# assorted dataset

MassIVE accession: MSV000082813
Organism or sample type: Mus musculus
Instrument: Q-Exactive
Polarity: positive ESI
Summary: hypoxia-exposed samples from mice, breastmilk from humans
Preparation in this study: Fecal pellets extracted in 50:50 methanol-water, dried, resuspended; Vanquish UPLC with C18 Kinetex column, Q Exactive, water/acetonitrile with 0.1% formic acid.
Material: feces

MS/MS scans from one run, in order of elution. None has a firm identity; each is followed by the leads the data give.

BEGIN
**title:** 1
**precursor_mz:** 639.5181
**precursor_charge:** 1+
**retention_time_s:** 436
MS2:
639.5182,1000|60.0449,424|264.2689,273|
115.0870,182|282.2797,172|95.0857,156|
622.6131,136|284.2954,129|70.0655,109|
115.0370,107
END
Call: Small ions: 115.0870 C5H11N2O+, 95.0857 C7H11+, 70.0655 C4H8N+, 60.0449 C2H6NO+. Possible markers: 70.0655 (proline immonium).

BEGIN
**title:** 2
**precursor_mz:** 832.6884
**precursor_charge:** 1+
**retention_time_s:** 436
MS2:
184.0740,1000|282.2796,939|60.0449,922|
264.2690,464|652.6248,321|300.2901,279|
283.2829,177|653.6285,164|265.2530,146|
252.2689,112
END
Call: Neutral losses: C6H12O6 to 652.6248. Small ions: 60.0449 C2H6NO+.

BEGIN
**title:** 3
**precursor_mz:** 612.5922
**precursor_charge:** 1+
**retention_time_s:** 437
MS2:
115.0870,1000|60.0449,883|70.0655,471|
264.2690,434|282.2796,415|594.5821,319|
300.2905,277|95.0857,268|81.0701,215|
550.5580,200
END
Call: Composition C38H78NO4+; not identified further. Confidence 0.91.
Annotated peaks: 60.0449: C2H6NO+ | 70.0655: C4H8N+ | 81.0701: C6H9+ | 95.0857: C7H11+ | 264.2690: C18H34N+ | 282.2796: C18H36NO+ | 300.2905: C18H38NO2+ | 550.5580: C36H72NO2+ loss of C2H6O2 | 594.5821: C38H76NO3+ loss of H2O

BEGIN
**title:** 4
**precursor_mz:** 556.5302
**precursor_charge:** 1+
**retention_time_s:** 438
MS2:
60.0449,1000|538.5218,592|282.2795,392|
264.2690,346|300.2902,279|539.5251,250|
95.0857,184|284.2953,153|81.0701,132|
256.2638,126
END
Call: Probably Cer 34:0;O3, C34H69NO4, as [M+H]+. Confidence 0.71.
Annotated peaks: 60.0449: C2H6NO+ | 81.0701: C6H9+ | 95.0857: C7H11+ | 256.2638: C16H34NO+ | 264.2690: C18H34N+ | 282.2795: C18H36NO+ | 284.2953: C18H38NO+ | 300.2902: C18H38NO2+ | 538.5218: C34H68NO3+ loss of H2O

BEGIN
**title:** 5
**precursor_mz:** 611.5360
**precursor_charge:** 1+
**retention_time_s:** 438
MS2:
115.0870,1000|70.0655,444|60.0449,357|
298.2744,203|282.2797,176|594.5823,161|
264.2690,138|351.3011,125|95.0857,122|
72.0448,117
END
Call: [M+H]+ of C36H70N2O5; a weak lead is 5-amino-2-(9-tridecanoyloxyoctadecanoylamino)pentanoic acid, CCCCCCCCCCCCC(=O)OC(CCCCCCCCC)CCCCCCCC(=O)NC(CCCN)C(=O)O or something close to it. Confidence 0.51.
Annotated peaks: 60.0449: C2H6NO+ | 70.0655: C4H8N+ | 72.0448: C3H6NO+ | 95.0857: C7H11+ | 115.0870: C5H11N2O+ | 264.2690: C18H34N+ | 282.2797: C18H36NO+ | 298.2744: C18H36NO2+ | 351.3011: C21H39N2O2+

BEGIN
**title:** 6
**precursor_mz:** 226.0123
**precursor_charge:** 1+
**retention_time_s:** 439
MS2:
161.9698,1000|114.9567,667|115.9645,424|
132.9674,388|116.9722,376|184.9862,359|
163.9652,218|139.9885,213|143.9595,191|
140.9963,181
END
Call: Likely inorganic or metal-containing ion. Confidence 0.80.

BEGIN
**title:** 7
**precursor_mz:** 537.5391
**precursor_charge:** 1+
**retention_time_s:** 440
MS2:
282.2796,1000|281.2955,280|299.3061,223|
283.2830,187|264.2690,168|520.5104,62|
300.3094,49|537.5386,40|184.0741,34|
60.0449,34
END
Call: [M+H]+ of C34H68N2O2; a weak lead is N-[2-(hexadecanoylamino)ethyl]hexadecanamide, CCCCCCCCCCCCCCCC(=O)NCCNC(=O)CCCCCCCCCCCCCCC or something close to it. Confidence 0.70.
Possible structures for C34H68N2O2 [M+H]+ (probability): N-[2-(hexadecanoylamino)ethyl]hexadecanamide, CCCCCCCCCCCCCCCC(=O)NCCNC(=O)CCCCCCCCCCCCCCC, p=0.70 | none of these, p=0.30
Annotated peaks: 264.2690: C18H34N+ | 281.2955: C18H37N2+ | 282.2796: C18H36NO+ | 299.3061: C18H39N2O+ | 520.5104: C34H66NO2+ loss of NH3 | 537.5386: C34H69N2O2+ precursor

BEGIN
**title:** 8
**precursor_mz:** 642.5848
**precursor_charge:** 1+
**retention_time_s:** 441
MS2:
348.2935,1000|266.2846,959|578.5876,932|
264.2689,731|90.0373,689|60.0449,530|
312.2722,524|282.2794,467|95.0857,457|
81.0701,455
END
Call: C39H80NO3S+; most likely C39H79NO3S as [M+H]+. No structure assigned. Confidence 0.82.
Annotated peaks: 60.0449: C2H6NO+ | 81.0701: C6H9+ | 90.0373: C3H8NS+ | 95.0857: C7H11+ | 264.2689: C18H34N+ | 266.2846: C18H36N+ | 282.2794: C18H36NO+ | 312.2722: C19H38NS+ | 348.2935: C19H42NO2S+ | 578.5876: C38H76NO2+ loss of CH4OS

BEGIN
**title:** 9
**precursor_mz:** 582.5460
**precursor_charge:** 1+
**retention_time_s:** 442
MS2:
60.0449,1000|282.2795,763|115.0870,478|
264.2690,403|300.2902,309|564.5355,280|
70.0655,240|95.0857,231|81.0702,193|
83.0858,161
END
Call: Tentatively the lipid Cer 36:1;O3 (C36H71NO4, [M+H]+). Confidence 0.62.
Annotated peaks: 60.0449: C2H6NO+ | 70.0655: C4H8N+ | 81.0702: C6H9+ | 83.0858: C6H11+ | 95.0857: C7H11+ | 264.2690: C18H34N+ | 282.2795: C18H36NO+ | 300.2902: C18H38NO2+ | 564.5355: C36H70NO3+ loss of H2O

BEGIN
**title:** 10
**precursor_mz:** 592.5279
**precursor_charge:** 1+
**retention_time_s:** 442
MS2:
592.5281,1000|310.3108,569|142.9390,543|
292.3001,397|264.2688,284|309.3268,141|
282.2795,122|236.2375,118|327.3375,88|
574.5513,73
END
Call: Probably Cer 35:0;O3, C35H71NO4, as [M+Na]+. This ion alone may not settle the call. Confidence 0.85.
Annotated peaks: 236.2375: C16H30N+ | 264.2688: C18H34N+ | 282.2795: C18H36NO+ | 292.3001: C20H38N+ | 310.3108: C20H40NO+ | 592.5281: C35H71NNaO4+ precursor

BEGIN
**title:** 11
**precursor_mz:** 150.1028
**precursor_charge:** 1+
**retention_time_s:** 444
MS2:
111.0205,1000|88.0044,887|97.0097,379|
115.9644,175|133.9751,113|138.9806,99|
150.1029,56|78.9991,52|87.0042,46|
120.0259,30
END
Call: Best ion formula, uncertain: C8H12N3+. The call may need more than this one scan. Much of the strong signal is not assigned to this ion.

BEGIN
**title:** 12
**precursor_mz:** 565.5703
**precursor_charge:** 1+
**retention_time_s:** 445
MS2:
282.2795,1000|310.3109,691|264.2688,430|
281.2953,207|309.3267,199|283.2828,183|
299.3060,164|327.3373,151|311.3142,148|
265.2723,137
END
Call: [M+H]+ of C36H72N2O2; probably N-[2-(hexadecanoylamino)ethyl]octadecanamide, CCCCCCCCCCCCCCCCCC(=O)NCCNC(=O)CCCCCCCCCCCCCCC or a near isomer. Confidence 0.70.
Possible structures for C36H72N2O2 [M+H]+ (probability): N-[2-(hexadecanoylamino)ethyl]octadecanamide, CCCCCCCCCCCCCCCCCC(=O)NCCNC(=O)CCCCCCCCCCCCCCC, p=0.70 | none of these, p=0.30
Annotated peaks: 264.2688: C18H34N+ | 281.2953: C18H37N2+ | 282.2795: C18H36NO+ | 299.3060: C18H39N2O+ | 309.3267: C20H41N2+ | 310.3109: C20H40NO+ | 327.3373: C20H43N2O+

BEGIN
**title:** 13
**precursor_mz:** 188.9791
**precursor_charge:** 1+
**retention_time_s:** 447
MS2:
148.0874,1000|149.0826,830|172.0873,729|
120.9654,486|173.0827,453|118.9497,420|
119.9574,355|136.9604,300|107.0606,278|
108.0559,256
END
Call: No confident match or formula.

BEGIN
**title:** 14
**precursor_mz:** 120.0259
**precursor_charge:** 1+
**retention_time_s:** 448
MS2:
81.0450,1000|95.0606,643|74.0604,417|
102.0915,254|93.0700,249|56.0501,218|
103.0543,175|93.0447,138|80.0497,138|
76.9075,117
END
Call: No confident match or formula.

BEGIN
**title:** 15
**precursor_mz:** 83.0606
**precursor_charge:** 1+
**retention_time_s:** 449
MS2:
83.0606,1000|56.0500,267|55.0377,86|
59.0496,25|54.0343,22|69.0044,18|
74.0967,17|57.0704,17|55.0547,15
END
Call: C4H7N2+; most likely C4H6N2 as [M+H]+. No structure assigned. This scan alone may not settle the call. Confidence 0.91.
Possible structures for C4H6N2 [M+H]+ (probability): 1-Methylimidazole, Cn1ccnc1, p=0.33 | 4-methylimidazole, Cc1cnc[nH]1, p=0.06 | none of these, p=0.61
Annotated peaks: 54.0343: C3H4N+ loss of CH3N | 56.0500: C3H6N+ loss of HCN | 83.0606: C4H7N2+ precursor

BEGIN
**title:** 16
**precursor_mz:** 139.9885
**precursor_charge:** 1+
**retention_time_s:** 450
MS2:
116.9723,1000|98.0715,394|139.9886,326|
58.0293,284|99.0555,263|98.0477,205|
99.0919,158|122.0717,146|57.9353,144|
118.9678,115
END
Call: Likely inorganic or metal-containing ion. This scan alone may not settle the call. Confidence 0.78.

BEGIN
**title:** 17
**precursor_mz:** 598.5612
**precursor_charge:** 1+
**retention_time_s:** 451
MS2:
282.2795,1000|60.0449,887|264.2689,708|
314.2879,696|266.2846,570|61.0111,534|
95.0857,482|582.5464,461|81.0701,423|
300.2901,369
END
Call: Best ion formula, uncertain: C37H76NO2S+. Confidence 0.62.
Annotated peaks: 60.0449: C2H6NO+ | 61.0111: C2H5S+ | 81.0701: C6H9+ | 95.0857: C7H11+ | 264.2689: C18H34N+ | 266.2846: C18H36N+ | 282.2795: C18H36NO+ | 300.2901: C18H38NO2+ | 314.2879: C19H40NS+

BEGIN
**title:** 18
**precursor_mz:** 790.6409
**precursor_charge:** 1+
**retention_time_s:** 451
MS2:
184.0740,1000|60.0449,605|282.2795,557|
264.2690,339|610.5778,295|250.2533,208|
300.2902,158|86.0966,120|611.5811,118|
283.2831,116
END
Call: Neutral losses: C6H12O6 to 610.5778. Small ions: 86.0966 C5H12N+, 60.0449 C2H6NO+.

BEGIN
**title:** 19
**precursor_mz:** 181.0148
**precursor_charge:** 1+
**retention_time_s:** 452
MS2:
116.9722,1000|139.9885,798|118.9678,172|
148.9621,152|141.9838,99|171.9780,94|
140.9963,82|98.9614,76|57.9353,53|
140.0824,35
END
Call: Likely inorganic or metal-containing ion. Confidence 0.80.

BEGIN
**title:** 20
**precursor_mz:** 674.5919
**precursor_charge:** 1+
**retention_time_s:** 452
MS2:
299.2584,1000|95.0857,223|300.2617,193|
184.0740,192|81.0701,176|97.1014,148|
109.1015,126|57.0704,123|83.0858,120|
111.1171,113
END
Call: Best ion formula, uncertain: C39H80NO7+.
Annotated peaks: 57.0704: C4H9+ | 81.0701: C6H9+ | 83.0858: C6H11+ | 95.0857: C7H11+ | 97.1014: C7H13+ | 109.1015: C8H13+ | 111.1171: C8H15+ | 184.0740: C9H12O4+• | 299.2584: C18H35O3+

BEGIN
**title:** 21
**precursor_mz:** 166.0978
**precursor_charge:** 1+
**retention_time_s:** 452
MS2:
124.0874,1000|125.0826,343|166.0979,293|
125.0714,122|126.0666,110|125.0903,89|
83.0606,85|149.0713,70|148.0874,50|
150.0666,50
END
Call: C8H12N3O+; most likely C8H11N3O as [M+H]+. No structure assigned. Confidence 0.88.
Possible structures for C8H11N3O [M+H]+ (probability): N-(2,5-dimethylpyrimidin-4-yl)acetamide, CC(=O)Nc1nc(C)ncc1C (in silico), p=0.09 | CC(=O)Nc1cnc(C)nc1C (in silico), p=0.04 | CC(=O)Nc1nc(C)cnc1C (in silico), p=0.04 | none of these, p=0.83
Annotated peaks: 83.0606: C4H7N2+ loss of C4H5NO | 124.0874: C6H10N3+ loss of C2H2O | 125.0714: C6H9N2O+ loss of C2H3N | 126.0666: C5H8N3O+ loss of C3H4 | 148.0874: C8H10N3+ loss of H2O | 149.0713: C8H9N2O+ loss of NH3 | 150.0666: C7H8N3O+ loss of CH4 | 166.0979: C8H12N3O+ precursor

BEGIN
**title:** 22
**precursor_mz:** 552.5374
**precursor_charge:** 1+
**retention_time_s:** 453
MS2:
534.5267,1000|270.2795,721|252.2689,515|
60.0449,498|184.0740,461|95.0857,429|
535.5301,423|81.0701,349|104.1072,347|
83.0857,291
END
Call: Neutral losses: H2O to 534.5267. Ranked ion formulas (unconfirmed): C35H70NO3+ (score 0.87, explains 81%). The first would be C35H69NO3 as [M+H]+. Under C35H70NO3+: fragment formulas: 534.5267 C35H68NO2+, 270.2795 C17H36NO+, 252.2689 C17H34N+, 104.1072 C5H14NO+, 95.0857 C7H11+, 83.0857 C6H11+, 81.0701 C6H9+, 60.0449 C2H6NO+. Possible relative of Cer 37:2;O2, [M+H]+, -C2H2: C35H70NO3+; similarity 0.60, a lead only.

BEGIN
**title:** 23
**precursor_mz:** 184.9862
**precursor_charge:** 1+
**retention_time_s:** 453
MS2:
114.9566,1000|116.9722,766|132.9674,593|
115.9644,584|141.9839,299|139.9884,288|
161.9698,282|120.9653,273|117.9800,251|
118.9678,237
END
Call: Likely inorganic or metal-containing ion. Confidence 0.80.

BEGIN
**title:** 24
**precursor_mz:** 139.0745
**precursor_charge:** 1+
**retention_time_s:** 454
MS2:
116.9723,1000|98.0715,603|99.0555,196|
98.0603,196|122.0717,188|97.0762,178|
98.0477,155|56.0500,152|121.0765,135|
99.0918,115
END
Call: Small ions: 122.0717 C6H8N3+, 99.0555 C4H7N2O+, 98.0715 C4H8N3+, 98.0603 C5H8NO+, 97.0762 C5H9N2+.

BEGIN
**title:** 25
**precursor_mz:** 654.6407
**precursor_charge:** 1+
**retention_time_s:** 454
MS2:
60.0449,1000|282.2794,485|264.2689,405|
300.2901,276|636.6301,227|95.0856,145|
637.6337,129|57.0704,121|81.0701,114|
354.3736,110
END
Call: Tentatively the lipid Cer 41:0;O3 (C41H83NO4, [M+H]+). Confidence 0.58.
Annotated peaks: 57.0704: C4H9+ | 60.0449: C2H6NO+ | 81.0701: C6H9+ | 95.0856: C7H11+ | 264.2689: C18H34N+ | 282.2794: C18H36NO+ | 300.2901: C18H38NO2+ | 354.3736: C23H48NO+ | 636.6301: C41H82NO3+ loss of H2O

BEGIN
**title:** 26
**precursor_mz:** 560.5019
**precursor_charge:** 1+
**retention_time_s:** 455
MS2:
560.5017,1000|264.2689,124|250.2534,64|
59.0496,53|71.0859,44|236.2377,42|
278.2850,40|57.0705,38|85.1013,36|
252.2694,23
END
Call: Best ion formula, uncertain: C34H67NNaO3+. Confidence 0.71.
Annotated peaks: 57.0705: C4H9+ | 59.0496: C3H7O+ | 71.0859: C5H11+ | 85.1013: C6H13+ | 236.2377: C16H30N+ | 250.2534: C17H32N+ | 252.2694: C17H34N+ | 264.2689: C18H34N+ | 278.2850: C19H36N+ | 560.5017: C34H67NNaO3+ precursor

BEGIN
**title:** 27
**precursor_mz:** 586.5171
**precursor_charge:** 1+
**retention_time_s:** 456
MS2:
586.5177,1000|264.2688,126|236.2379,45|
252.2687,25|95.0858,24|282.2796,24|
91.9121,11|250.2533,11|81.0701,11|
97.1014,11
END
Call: Tentatively the lipid Cer 36:2;O2 (C36H69NO3, [M+Na]+). Confidence 0.52.
Annotated peaks: 81.0701: C6H9+ | 95.0858: C7H11+ | 97.1014: C7H13+ | 236.2379: C16H30N+ | 250.2533: C17H32N+ | 252.2687: C17H34N+ | 264.2688: C18H34N+ | 282.2796: C18H36NO+ | 586.5177: C36H69NNaO3+ precursor

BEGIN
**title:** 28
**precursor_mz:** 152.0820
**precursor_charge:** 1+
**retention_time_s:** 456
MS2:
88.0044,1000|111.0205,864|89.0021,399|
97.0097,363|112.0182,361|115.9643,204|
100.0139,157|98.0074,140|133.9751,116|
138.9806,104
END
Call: Composition C7H10N3O+; not identified further. This scan alone may not settle the call. Much of the strong signal is not assigned to this ion.

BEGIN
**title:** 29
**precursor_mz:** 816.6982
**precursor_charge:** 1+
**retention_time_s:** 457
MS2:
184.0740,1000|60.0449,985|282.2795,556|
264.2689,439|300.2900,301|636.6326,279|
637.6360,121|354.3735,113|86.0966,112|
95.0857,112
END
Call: Small ions: 95.0857 C7H11+, 86.0966 C5H12N+, 60.0449 C2H6NO+.

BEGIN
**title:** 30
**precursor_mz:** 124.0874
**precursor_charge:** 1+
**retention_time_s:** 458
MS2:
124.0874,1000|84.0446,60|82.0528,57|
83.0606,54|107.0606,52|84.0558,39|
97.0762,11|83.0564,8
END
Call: Composition C6H10N3+; not identified further. This scan alone may not settle the call. Confidence 0.93.
Annotated peaks: 83.0606: C4H7N2+ loss of C2H3N | 84.0558: C3H6N3+ loss of C3H4 | 97.0762: C5H9N2+ loss of HCN | 107.0606: C6H7N2+ loss of NH3 | 124.0874: C6H10N3+ precursor
